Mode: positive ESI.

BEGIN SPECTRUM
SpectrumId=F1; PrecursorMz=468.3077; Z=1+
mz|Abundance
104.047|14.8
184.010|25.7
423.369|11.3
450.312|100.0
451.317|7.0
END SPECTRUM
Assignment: Composition C22H47NO7P+; not identified further. A better scan would help confirm this. Much of the strong signal is not assigned to this ion. Elutes at 13.0 min.

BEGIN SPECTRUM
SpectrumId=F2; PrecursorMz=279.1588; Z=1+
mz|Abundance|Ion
95.086|3.7|
109.101|3.2|
149.023|100.0|C8H5O3+
261.220|3.1|
END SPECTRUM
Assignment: C16H23O4+; most likely C16H22O4 as [M+H]+. No structure assigned. Class: Benzene and substituted derivatives. Elutes at 13.0 min.
Possible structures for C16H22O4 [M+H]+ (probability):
Dibutyl phthalate, CCCCOC(=O)c1ccccc1C(=O)OCCCC (30%)
Diisobutyl phthalate, CC(C)COC(=O)c1ccccc1C(=O)OCC(C)C (7%)
MEHP, CCCCC(CC)COC(=O)c1ccccc1C(=O)O (5%)
none of these (58%)

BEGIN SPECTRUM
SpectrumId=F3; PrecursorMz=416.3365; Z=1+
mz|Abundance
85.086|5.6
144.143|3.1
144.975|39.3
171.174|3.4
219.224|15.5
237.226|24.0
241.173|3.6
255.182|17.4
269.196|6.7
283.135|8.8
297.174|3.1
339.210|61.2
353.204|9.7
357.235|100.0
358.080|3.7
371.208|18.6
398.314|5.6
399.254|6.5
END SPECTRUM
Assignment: Ion formula probably C23H46NO5+. A better scan would help confirm this. Elutes at 13.0 min.

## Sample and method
Source: Mus musculus
Acquired on: LTQ Orbitrap Velos Pro
Study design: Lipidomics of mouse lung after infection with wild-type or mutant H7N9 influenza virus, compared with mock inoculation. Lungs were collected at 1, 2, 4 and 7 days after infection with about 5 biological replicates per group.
This injection: time: 7 days; method: lipidomics LC-MS/MS positive mode, LTQ Orbitrap Velos Pro; material: lung; treatment: mock inoculation (PBS)
Study: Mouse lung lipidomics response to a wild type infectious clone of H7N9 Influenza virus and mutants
Tags: omics, lipidomics, H7N9
Repository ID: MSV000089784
